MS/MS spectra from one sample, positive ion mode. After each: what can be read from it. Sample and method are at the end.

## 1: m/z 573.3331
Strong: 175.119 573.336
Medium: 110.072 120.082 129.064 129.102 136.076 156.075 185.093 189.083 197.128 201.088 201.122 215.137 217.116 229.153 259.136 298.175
No annotation. Elutes at 2.9 min.

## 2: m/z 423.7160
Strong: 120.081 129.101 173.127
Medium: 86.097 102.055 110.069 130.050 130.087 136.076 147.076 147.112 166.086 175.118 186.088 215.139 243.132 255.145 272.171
Low-mass fragments fit 147.076 C5H11N2O3+, 136.076 C8H10NO+, 130.050 C5H8NO3+, 120.081 C8H10N+, 102.055 C4H8NO2+, 86.097 C5H12N+. Commonly read as 136.076 (tyrosine immonium), 120.081 (phenylalanine immonium), 86.097 (leucine or isoleucine immonium), though other structures fit. Elutes at 3.0 min.

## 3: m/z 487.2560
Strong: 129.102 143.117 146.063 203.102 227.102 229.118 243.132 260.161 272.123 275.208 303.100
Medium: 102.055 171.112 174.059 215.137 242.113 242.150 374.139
Low-mass fragments fit 102.055 C4H8NO2+. Elutes at 3.0 min.

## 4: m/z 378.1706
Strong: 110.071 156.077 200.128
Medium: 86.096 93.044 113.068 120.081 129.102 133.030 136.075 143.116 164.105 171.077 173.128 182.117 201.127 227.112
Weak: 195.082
Low-mass fragments fit 120.081 C8H10N+, 110.071 C5H8N3+, 93.044 C5H5N2+, 86.096 C5H12N+. Commonly read as 120.081 (phenylalanine immonium), 110.071 (histidine immonium), 86.096 (leucine or isoleucine immonium), though other structures fit. Elutes at 3.0 min.

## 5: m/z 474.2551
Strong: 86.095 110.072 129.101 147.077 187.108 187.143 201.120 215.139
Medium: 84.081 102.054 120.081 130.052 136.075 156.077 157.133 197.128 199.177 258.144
Low-mass fragments fit 120.081 C8H10N+, 102.054 C4H8NO2+, 86.095 C5H12N+, 84.081 C5H10N+. Commonly read as 120.081 (phenylalanine immonium), 86.095 (leucine or isoleucine immonium), 84.081 (lysine or pipecolate immonium), though other structures fit. Elutes at 3.1 min.

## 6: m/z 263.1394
Strong: 84.080 [C5H10N+] 103.054 [C8H7+] 110.071 120.081 [C8H10N+]
Medium: 93.045 [C5H5N2+] 95.060 [C5H7N2+] 114.054 [C5H8NO2+] 116.068 121.086 130.090
Weak: 82.065 [C5H8N+] 92.051 116.048 [C8H6N+] 120.060 122.071 136.041 136.075 [C8H10NO+] 137.111
Likely formula C14H18N2O3 ([M+H]+, ion C14H19N2O3+). Elutes at 3.1 min.

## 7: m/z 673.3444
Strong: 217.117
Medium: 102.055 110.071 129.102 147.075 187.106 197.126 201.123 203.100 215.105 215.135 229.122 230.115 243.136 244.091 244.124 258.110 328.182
Low-mass fragments fit 147.075 C5H11N2O3+, 102.055 C4H8NO2+. Elutes at 3.1 min.

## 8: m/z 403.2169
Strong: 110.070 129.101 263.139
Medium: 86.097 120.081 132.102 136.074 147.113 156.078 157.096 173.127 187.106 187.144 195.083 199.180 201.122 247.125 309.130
Low-mass fragments fit 132.102 C6H14NO2+, 120.081 C8H10N+, 110.070 C5H8N3+, 86.097 C5H12N+. Commonly read as 120.081 (phenylalanine immonium), 110.070 (histidine immonium), 86.097 (leucine or isoleucine immonium), though other structures fit. Elutes at 3.2 min.

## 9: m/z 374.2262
Strong: 86.095 [C5H12N+] 110.071 [C5H8N3+] 197.129 [C10H17N2O2+] 215.137 [C10H19N2O3+]
Medium: 84.044 [C4H6NO+] 84.082 102.054 [C4H8NO2+] 120.081 [C8H10N+] 129.066 [C5H9N2O2+] 129.100 130.087 136.078 143.121 158.090 170.116 175.118 209.095 243.128
Tentative composition C17H32N3O6+. Elutes at 3.4 min.

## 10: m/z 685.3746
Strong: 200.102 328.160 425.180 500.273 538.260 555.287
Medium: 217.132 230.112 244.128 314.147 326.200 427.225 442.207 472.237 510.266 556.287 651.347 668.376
Unassigned. Elutes at 3.5 min.

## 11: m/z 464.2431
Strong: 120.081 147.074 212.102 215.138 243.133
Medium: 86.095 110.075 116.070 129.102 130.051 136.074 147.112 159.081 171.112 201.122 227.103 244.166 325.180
Low-mass fragments fit 147.112 C6H15N2O2+, 129.102 C6H13N2O+, 120.081 C8H10N+, 116.070 C5H10NO2+, 86.095 C5H12N+. Commonly read as 120.081 (phenylalanine immonium), 86.095 (leucine or isoleucine immonium), though other structures fit. Elutes at 3.5 min.

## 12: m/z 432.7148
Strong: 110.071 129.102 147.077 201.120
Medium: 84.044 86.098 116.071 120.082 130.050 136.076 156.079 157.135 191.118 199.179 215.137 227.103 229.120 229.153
Low-mass fragments fit 130.050 C5H8NO3+, 116.071 C5H10NO2+, 110.071 C5H8N3+, 84.044 C4H6NO+. Commonly read as 110.071 (histidine immonium), 84.044 (glutamate or glutamine fragment), though other structures fit. Elutes at 3.5 min.

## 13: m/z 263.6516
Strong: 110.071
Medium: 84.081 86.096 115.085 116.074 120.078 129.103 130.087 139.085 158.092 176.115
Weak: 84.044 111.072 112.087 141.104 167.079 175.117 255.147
No annotation. Elutes at 3.5 min.

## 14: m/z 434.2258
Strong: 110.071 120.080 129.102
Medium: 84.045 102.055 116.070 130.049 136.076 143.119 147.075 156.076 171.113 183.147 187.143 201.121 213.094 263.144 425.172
Low-mass fragments fit 147.075 C5H11N2O3+, 136.076 C8H10NO+, 130.049 C5H8NO3+, 120.080 C8H10N+, 116.070 C5H10NO2+, 110.071 C5H8N3+, 102.055 C4H8NO2+. Commonly read as 136.076 (tyrosine immonium), 120.080 (phenylalanine immonium), 110.071 (histidine immonium), though other structures fit. Elutes at 3.5 min.

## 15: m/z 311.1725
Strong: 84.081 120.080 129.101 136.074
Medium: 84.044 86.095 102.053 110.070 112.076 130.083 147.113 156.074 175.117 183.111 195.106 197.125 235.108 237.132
Low-mass fragments fit 120.080 C8H10N+, 110.070 C5H8N3+, 86.095 C5H12N+, 84.081 C5H10N+, 84.044 C4H6NO+. Commonly read as 120.080 (phenylalanine immonium), 110.070 (histidine immonium), 86.095 (leucine or isoleucine immonium), though other structures fit. Elutes at 3.6 min.

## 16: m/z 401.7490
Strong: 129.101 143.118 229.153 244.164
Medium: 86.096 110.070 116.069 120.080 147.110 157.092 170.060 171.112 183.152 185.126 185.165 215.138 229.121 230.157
Low-mass fragments fit 120.080 C8H10N+, 86.096 C5H12N+. Commonly read as 120.080 (phenylalanine immonium), 86.096 (leucine or isoleucine immonium), though other structures fit. Elutes at 3.6 min.

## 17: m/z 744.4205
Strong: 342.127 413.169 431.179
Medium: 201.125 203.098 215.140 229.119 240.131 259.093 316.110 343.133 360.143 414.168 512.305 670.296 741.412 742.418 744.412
Unknown. Elutes at 3.7 min.

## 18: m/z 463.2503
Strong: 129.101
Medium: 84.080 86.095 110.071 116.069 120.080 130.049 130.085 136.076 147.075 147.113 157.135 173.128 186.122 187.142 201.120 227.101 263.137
Low-mass fragments fit 147.075 C5H11N2O3+, 136.076 C8H10NO+, 130.049 C5H8NO3+, 120.080 C8H10N+, 116.069 C5H10NO2+, 86.095 C5H12N+, 84.080 C5H10N+. Commonly read as 136.076 (tyrosine immonium), 120.080 (phenylalanine immonium), 86.095 (leucine or isoleucine immonium), though other structures fit. Elutes at 3.7 min.

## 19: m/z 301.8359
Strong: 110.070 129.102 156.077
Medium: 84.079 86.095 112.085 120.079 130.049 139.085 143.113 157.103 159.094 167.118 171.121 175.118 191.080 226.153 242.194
Not annotated. Elutes at 3.7 min.

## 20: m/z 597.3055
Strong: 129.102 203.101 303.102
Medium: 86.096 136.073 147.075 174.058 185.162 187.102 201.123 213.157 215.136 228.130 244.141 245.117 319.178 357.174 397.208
Low-mass fragments fit 147.075 C5H11N2O3+, 129.102 C6H13N2O+, 86.096 C5H12N+. Commonly read as 86.096 (leucine or isoleucine immonium), though other structures fit. Elutes at 3.7 min.

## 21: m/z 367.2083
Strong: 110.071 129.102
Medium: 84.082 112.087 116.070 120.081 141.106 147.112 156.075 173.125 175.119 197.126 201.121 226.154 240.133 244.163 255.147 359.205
Low-mass fragments fit 147.112 C6H15N2O2+, 129.102 C6H13N2O+, 120.081 C8H10N+, 116.070 C5H10NO2+, 110.071 C5H8N3+. Commonly read as 120.081 (phenylalanine immonium), 110.071 (histidine immonium), though other structures fit. Elutes at 3.7 min.

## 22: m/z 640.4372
Strong: 244.164 [C11H22N3O3+] 284.196 [C14H26N3O3+]
Medium: 143.117 [C7H15N2O+] 147.111 171.112 [C8H15N2O2+] 226.154 [C11H20N3O2+] 245.167 285.198 640.439 [C31H58N7O7+ precursor]
Weak: 86.096 [C5H12N+] 129.103 172.116 215.140 239.174 [C13H23N2O2+] 286.141 357.245 [C12H33N6O6+] 397.278 470.332 [C23H44N5O5+]
Likely formula C31H57N7O7 ([M+H]+, ion C31H58N7O7+). Elutes at 3.8 min.

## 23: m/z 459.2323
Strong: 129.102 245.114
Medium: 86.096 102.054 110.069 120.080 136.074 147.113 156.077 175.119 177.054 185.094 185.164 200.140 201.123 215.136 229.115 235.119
Low-mass fragments fit 120.080 C8H10N+, 102.054 C4H8NO2+, 86.096 C5H12N+. Commonly read as 120.080 (phenylalanine immonium), 86.096 (leucine or isoleucine immonium), though other structures fit. Elutes at 3.8 min.

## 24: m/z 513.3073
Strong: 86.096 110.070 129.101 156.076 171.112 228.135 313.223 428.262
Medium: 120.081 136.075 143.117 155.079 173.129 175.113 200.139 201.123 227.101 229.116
Low-mass fragments fit 156.076 C6H10N3O2+, 120.081 C8H10N+, 86.096 C5H12N+. Commonly read as 120.081 (phenylalanine immonium), 86.096 (leucine or isoleucine immonium), though other structures fit. Elutes at 3.8 min.

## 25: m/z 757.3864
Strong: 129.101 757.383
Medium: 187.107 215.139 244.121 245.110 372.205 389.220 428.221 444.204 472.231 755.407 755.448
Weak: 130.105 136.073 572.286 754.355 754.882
No annotation. Elutes at 3.8 min.

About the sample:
Species: Mus musculus
Acquired on: maXis
Material: duodenum
Method: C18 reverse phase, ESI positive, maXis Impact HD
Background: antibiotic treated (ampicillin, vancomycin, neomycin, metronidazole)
Treatment: gavage of Glycocholic acid
Health: healthy
Extract: methanol-water (7:3)
Title: Antibiotic Mice All Tissue
Tags: Antibiotics, Bile Acids, Mice tissue
MassIVE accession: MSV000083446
